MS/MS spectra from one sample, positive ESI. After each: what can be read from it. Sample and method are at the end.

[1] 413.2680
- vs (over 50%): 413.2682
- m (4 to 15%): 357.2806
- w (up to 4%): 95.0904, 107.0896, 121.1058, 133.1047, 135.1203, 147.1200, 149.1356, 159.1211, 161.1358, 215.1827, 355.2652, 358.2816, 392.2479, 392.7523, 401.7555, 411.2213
[M+Na]+ of C24H38O4; best candidate, uncertain: 12-Ketolithocholic acid, CC(CCC(=O)O)C1CCC2C3CCC4CC(O)CCC4(C)C3CC(=O)C12C. RT 351 s.

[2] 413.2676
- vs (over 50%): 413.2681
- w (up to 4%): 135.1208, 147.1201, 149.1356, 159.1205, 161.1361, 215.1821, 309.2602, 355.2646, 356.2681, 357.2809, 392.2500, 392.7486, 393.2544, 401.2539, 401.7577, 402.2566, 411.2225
Ion formula C24H38NaO4+; adduct and structure open. This scan alone may not settle the call. RT 352 s.

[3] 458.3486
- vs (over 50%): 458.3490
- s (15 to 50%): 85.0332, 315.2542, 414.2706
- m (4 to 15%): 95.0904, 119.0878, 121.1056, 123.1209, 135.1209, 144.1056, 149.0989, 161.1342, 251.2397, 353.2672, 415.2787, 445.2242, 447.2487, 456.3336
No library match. No formula scored well. RT 356 s.

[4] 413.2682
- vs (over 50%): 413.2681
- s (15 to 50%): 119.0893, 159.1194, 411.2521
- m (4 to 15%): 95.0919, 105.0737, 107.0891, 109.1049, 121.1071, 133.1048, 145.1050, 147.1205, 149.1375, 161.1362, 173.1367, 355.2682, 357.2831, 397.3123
C24H38NaO4+; most likely C24H38O4 as [M+Na]+. No structure assigned. RT 362 s.

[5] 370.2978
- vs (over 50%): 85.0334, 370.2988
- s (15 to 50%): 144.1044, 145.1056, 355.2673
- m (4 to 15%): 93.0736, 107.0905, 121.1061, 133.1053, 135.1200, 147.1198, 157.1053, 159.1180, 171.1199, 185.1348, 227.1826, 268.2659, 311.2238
Ion formula C21H40NO4+; adduct and structure open. This scan alone may not settle the call. Some main peaks are unassigned, so the spectrum may be mixed. RT 363 s.

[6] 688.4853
- vs (over 50%): 131.0741, 621.4194
- s (15 to 50%): 103.0803
- m (4 to 15%): 117.0949, 132.0768, 175.1371, 189.1156 [C9H17O4+], 247.1563 [C12H23O5+], 622.4272 [C31H60NO11+ (C2H10O2 lost)], 688.4825
- w (up to 4%): 233.1776, 305.1998
Ion formula C33H70NO13+; adduct and structure open. This scan alone may not settle the call. (p = 0.92). RT 367 s.

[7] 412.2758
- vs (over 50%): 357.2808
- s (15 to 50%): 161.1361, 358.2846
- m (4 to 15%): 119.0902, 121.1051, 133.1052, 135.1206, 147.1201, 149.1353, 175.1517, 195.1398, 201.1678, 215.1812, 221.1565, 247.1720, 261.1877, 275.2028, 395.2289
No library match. No formula scored well. RT 371 s.

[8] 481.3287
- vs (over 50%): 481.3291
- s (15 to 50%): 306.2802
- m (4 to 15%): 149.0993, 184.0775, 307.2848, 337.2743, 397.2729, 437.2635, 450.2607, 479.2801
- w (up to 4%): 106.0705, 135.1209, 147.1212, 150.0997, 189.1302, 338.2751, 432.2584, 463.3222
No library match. No formula scored well. Neutral losses: H2O to 463.3222. RT 377 s.

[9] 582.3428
- vs (over 50%): 146.0636, 174.0579 [C10H8NO2+], 192.0685 [C10H10NO3+], 355.2644 [C24H35O2+]
- s (15 to 50%): 356.2677
- m (4 to 15%): 147.0666, 175.0611, 193.0712
- w (up to 4%): 147.1208, 159.1214, 199.1512, 213.1664, 245.1556, 255.2105, 337.2539, 357.2730, 496.3124, 496.8127
C34H48NO7+; most likely C34H47NO7 as [M+H]+. No structure assigned. Likely class: Steroids and steroid derivatives. This scan alone may not settle the call. (p = 0.91). RT 378 s.
Structure candidates for C34H47NO7 [M+H]+, most likely first: CC(CCC(=O)O)C1CCC2C3C(O)CC4CC(OC(=O)CC5C(=O)Nc6ccccc65)CCC4(C)C3CC(O)C12C (in silico) 15%; not listed 85%

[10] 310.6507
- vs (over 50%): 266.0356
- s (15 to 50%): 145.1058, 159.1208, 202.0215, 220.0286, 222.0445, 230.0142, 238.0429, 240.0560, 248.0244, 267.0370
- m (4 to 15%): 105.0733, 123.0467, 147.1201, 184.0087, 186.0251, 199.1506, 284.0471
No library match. No formula scored well. RT 378 s.

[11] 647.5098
- vs (over 50%): 279.2338 [C18H31O2+]
- s (15 to 50%): 261.2229 [C18H29O+], 280.2371, 297.2443 [C18H33O3+]
- m (4 to 15%): 81.0752, 95.0901, 109.1060, 121.1060, 123.1204, 135.1186 [C10H15+], 137.1364, 209.1554 [C13H21O2+], 243.2131 [C18H27+], 298.2471, 315.2534, 357.2821, 644.4046, 645.4281
Ion formula probably C36H71O9+. (p = 0.57). RT 379 s.

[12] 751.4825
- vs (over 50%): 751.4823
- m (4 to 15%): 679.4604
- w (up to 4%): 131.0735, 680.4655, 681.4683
Ion formula probably C36H72NaO14+. Another ion of the same compound would help confirm this. RT 380 s.

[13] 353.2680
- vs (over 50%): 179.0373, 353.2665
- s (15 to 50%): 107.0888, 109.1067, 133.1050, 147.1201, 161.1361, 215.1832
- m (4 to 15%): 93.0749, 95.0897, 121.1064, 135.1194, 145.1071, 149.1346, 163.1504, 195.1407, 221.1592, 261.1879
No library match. No formula scored well. RT 383 s.

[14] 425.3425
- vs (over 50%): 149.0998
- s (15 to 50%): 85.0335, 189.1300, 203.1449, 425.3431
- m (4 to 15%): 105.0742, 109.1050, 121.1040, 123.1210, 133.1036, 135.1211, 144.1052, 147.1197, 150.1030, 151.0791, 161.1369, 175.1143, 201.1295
Ion formula probably C29H45O2+. This scan alone may not settle the call. RT 396 s.

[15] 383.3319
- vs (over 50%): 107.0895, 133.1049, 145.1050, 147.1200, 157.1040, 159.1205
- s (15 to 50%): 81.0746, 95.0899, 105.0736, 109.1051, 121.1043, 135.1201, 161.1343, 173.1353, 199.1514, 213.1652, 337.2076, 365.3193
Ion formula C27H43O+; adduct and structure open. Some main peaks are unassigned, so the spectrum may be mixed. RT 398 s.

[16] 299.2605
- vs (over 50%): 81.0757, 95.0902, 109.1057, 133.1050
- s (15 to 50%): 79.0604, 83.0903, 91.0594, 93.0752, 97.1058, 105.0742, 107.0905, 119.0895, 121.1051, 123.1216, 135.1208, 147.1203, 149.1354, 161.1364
Ion formula probably C18H35O3+. This scan alone may not settle the call. Some main peaks are unassigned, so the spectrum may be mixed. RT 401 s.

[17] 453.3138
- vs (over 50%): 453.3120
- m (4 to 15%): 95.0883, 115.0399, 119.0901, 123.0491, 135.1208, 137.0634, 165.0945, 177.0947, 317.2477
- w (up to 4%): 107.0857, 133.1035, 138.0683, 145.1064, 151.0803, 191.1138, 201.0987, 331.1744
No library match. No formula scored well. RT 406 s.

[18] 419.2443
- vs (over 50%): 197.0835 [C10H13O4+]
- s (15 to 50%): 231.1044 [C14H15O3+ (C10H20O3 lost)]
- m (4 to 15%): 95.0892, 109.1063, 119.0893, 123.1202, 133.1037 [C10H13+], 154.0661, 161.1371, 169.0891 [C9H13O3+], 189.0927 [C12H13O2+], 195.1017, 198.0867, 199.0805, 205.0877 [C12H13O3+], 219.1035 [C13H15O3+], 235.0963, 237.1137 [C13H17O4+ (C11H18O2 lost)]
Ion formula probably C24H35O6+. This scan alone may not settle the call. (p = 0.72). RT 408 s.

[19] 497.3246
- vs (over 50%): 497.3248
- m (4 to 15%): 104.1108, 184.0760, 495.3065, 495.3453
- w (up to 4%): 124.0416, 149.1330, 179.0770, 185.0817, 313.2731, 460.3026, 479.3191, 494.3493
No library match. No formula scored well. Neutral losses: H2O to 479.3191. RT 408 s.

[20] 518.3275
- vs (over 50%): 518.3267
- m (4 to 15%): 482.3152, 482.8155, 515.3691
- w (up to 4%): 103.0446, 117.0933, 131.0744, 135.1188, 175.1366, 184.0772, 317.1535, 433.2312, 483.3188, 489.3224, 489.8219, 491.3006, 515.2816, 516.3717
Ion formula probably C26H49NO7P+. This scan alone may not settle the call. RT 413 s.

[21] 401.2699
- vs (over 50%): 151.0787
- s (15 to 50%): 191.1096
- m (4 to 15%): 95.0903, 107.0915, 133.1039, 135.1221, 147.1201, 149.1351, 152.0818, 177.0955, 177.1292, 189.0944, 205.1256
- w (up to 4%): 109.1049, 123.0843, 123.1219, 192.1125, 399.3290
Ion formula probably C23H38NaO4+. Another ion of the same compound would help confirm this. Some main peaks are unassigned, so the spectrum may be mixed. RT 416 s.

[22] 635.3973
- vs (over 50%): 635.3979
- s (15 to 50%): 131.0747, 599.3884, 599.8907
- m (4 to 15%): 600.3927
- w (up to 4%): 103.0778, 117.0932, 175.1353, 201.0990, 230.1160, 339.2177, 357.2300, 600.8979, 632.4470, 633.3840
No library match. No formula scored well. RT 421 s.

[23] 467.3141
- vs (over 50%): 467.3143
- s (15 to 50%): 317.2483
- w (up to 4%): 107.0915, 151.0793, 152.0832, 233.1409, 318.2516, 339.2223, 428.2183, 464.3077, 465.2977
Ion formula probably C28H44NaO4+. This scan alone may not settle the call. (p = 0.76). RT 422 s.

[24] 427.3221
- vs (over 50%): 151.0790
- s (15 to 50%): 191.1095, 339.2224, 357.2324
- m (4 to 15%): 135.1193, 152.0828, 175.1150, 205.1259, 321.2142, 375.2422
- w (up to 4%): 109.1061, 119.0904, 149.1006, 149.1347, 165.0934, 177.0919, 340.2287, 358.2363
C28H43O3+; most likely C28H42O3 as [M+H]+. No structure assigned. Some main peaks are unassigned, so the spectrum may be mixed. RT 423 s.

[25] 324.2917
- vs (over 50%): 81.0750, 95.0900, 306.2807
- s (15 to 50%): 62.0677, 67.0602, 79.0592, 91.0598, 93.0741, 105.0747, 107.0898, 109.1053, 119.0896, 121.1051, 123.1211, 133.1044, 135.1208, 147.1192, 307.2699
Ion formula C20H38NO2+; adduct and structure open. This scan alone may not settle the call. Some main peaks are unassigned, so the spectrum may be mixed. RT 427 s.

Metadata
Organism or sample type: Mus musculus
Mass spectrometer: impact
Health: Chagas disease (infected)
Treatment: Trypanosoma cruzi infection (CL+Luc)
Extract: 50% methanol
Method: LC-MS C18 positive ESI, maXis Impact
Material: feces
Infection phase: post
Latitude and longitude as deposited: 32.84 N, 117.26 W
Time: day 49 post-infection
